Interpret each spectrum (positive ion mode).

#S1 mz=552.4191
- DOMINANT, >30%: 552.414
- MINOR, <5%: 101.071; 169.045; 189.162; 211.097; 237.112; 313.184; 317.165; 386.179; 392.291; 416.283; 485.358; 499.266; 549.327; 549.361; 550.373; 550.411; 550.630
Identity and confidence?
Small ions: 101.071 C4H9N2O+. Formula: undetermined. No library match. RT = 3216 s

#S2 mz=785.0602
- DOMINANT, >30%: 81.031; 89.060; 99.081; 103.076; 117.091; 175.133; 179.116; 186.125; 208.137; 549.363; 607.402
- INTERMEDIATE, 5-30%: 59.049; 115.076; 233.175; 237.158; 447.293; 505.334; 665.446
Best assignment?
Small ions: 89.060 C4H9O2+, 59.049 C3H7O+. Possible markers: 89.060 (polyethylene glycol unit). Formula: undetermined. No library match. RT = 3203 s

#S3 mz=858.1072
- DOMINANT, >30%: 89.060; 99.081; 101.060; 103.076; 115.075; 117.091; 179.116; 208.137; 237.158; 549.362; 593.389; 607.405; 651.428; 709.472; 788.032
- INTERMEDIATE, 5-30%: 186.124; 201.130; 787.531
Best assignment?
Small ions: 99.081 C6H11O+, 89.060 C4H9O2+. Possible markers: 89.060 (polyethylene glycol unit). Formula: undetermined. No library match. RT = 3212 s

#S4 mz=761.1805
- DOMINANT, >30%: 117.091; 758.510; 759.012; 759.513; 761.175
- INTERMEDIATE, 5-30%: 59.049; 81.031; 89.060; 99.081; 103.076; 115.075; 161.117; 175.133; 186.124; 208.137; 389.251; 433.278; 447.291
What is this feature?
Small ions: 99.081 C6H11O+, 89.060 C4H9O2+, 59.049 C3H7O+. Formula: undetermined. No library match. RT = 3235 s

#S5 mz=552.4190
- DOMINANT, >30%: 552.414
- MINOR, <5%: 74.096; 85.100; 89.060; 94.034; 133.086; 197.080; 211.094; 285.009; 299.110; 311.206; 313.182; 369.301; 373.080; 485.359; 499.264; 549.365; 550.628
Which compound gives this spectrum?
Small ions: 89.060 C4H9O2+, 85.100 C6H13+, 74.096 C4H12N+. Possible markers: 89.060 (polyethylene glycol unit). Formula: undetermined. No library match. RT = 3217 s

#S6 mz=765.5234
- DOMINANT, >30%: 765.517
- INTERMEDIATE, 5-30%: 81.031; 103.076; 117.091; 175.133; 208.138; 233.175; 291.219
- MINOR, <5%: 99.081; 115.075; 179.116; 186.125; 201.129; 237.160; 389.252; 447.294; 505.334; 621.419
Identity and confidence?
Formula: undetermined. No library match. RT = 3247 s

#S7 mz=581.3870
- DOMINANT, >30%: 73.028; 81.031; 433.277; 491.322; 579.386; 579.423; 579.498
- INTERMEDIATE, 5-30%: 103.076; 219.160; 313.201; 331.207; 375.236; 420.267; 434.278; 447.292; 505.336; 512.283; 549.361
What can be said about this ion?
Small ions: 73.028 C3H5O2+. Formula: undetermined. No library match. RT = 3239 s

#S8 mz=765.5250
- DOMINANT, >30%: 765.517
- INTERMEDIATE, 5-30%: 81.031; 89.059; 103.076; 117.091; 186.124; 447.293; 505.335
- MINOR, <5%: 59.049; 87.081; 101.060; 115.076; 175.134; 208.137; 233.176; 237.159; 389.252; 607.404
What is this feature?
Small ions: 115.076 C6H11O2+, 89.059 C4H9O2+, 59.049 C3H7O+. Possible markers: 89.059 (polyethylene glycol unit). Formula: undetermined. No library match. RT = 3245 s

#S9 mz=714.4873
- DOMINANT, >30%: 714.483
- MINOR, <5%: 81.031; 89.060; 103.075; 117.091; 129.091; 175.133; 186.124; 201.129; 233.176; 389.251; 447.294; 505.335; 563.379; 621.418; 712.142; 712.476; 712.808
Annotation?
Small ions: 89.060 C4H9O2+. Possible markers: 89.060 (polyethylene glycol unit). Formula: undetermined. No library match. RT = 3230 s

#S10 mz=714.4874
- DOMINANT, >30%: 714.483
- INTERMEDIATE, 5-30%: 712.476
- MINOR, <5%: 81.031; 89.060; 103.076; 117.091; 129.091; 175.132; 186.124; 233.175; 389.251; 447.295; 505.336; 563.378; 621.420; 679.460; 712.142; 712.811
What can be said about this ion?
Small ions: 89.060 C4H9O2+. Formula: undetermined. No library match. RT = 3233 s

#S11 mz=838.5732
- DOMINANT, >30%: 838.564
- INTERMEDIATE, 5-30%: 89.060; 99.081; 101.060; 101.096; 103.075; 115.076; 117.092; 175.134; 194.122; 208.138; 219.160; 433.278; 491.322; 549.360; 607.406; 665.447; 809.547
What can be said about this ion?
Small ions: 117.092 C6H13O2+, 99.081 C6H11O+, 89.060 C4H9O2+. Possible markers: 89.060 (polyethylene glycol unit). Formula: undetermined. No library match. RT = 3244 s

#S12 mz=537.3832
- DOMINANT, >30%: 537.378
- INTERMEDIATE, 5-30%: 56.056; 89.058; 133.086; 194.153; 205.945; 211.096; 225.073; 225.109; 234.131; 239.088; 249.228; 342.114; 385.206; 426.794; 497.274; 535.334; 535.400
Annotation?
Formula: undetermined. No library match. RT = 3223 s

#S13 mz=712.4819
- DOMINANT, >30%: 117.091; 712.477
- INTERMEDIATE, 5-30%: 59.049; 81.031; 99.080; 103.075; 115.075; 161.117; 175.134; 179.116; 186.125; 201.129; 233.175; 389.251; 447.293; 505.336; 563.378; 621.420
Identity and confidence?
Small ions: 59.049 C3H7O+. Formula: undetermined. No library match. RT = 3234 s

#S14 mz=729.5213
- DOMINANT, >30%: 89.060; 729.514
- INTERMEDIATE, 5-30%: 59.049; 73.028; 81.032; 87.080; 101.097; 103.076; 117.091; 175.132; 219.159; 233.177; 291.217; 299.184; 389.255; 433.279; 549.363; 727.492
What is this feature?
Small ions: 103.076 C5H11O2+, 101.097 C6H13O+, 89.060 C4H9O2+, 73.028 C3H5O2+, 59.049 C3H7O+. Possible markers: 89.060 (polyethylene glycol unit). Formula: undetermined. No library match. RT = 3221 s

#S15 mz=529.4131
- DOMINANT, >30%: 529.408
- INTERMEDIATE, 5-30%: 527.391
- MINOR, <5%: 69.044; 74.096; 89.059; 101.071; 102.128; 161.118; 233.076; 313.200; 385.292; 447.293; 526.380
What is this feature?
Small ions: 102.128 C6H16N+, 101.071 C4H9N2O+, 89.059 C4H9O2+, 74.096 C4H12N+, 69.044 C3H5N2+. Possible markers: 89.059 (polyethylene glycol unit). Formula: undetermined. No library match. RT = 3253 s

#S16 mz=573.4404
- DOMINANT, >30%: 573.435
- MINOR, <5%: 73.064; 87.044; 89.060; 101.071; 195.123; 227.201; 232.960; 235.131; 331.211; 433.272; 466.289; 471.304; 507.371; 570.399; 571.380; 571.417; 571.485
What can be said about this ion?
Small ions: 101.071 C4H9N2O+, 89.060 C4H9O2+, 87.044 C4H7O2+. Possible markers: 89.060 (polyethylene glycol unit). Formula: undetermined. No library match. RT = 3250 s

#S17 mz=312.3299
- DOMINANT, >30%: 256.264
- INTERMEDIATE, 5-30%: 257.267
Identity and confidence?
Tentatively N-ethyloctadecanamide, CCCCCCCCCCCCCCCCCC(=O)NCC or a related isomer (C20H41NO, [M+H]+). RT = 3223 s.
Fragment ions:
- 256.264: C16H34NO+

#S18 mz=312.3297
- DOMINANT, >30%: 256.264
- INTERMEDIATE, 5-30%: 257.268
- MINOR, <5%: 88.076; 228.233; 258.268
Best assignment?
Mass differences fit C4H8 to 256.264. Ranked ion formulas (unconfirmed): C20H42NO+ 0.42. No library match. RT = 3222 s

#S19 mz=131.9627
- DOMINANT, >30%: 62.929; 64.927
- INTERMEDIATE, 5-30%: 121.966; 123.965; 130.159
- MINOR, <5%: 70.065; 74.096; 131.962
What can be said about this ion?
Likely inorganic or metal-containing ion. RT = 3202 s

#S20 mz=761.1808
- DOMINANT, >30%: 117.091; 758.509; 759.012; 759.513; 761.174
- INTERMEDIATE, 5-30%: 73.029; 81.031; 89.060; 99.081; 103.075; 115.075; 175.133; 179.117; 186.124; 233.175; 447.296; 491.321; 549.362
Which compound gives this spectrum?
Small ions: 89.060 C4H9O2+, 73.029 C3H5O2+. Formula: undetermined. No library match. RT = 3236 s

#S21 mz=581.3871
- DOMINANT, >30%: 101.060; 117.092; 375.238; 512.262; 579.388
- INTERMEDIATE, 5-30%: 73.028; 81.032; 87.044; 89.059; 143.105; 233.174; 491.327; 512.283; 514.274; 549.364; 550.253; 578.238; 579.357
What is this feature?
Small ions: 117.092 C6H13O2+, 89.059 C4H9O2+, 87.044 C4H7O2+, 73.028 C3H5O2+. Possible markers: 89.059 (polyethylene glycol unit). Formula: undetermined. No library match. RT = 3236 s

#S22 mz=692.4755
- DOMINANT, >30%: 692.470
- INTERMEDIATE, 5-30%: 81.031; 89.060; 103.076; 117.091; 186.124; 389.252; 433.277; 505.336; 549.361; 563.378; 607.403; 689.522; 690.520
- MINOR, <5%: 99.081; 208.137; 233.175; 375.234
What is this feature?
Small ions: 99.081 C6H11O+, 89.060 C4H9O2+. Possible markers: 89.060 (polyethylene glycol unit). Formula: undetermined. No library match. RT = 3244 s

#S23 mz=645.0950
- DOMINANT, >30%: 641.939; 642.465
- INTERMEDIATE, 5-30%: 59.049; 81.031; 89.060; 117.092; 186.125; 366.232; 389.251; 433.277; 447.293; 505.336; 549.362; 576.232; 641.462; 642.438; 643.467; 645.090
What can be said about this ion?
Small ions: 117.092 C6H13O2+, 89.060 C4H9O2+, 59.049 C3H7O+. Formula: undetermined. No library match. RT = 3238 s

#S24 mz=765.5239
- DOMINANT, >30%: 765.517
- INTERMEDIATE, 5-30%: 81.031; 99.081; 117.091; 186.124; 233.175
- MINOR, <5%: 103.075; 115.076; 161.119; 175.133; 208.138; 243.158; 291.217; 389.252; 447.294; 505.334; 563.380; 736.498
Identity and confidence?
Formula: undetermined. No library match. RT = 3248 s

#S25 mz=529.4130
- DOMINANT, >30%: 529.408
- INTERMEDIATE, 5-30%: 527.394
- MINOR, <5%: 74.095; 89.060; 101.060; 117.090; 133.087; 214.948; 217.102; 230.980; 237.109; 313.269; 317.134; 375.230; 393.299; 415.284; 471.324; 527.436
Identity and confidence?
Small ions: 133.087 C6H13O3+, 89.060 C4H9O2+, 74.095 C4H12N+. Possible markers: 89.060 (polyethylene glycol unit). Formula: undetermined. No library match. RT = 3252 s

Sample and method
Sample origin: Nocardia
Acquired on: maXis
Preparation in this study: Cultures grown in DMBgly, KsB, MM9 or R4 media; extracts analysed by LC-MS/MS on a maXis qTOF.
Study design: Paired omics dataset of Pseudomonas, Streptomyces and Nocardia strains grown in different media, with medium controls and blanks. Metabolites were profiled by LC-MS for molecular networking.
Medium: MM9
Strain: IFM0406
Dataset: Dataset Creation from GNPS Molcular Networking - Pseudomonas, streptomycetes, and Nocardia spp.
MassIVE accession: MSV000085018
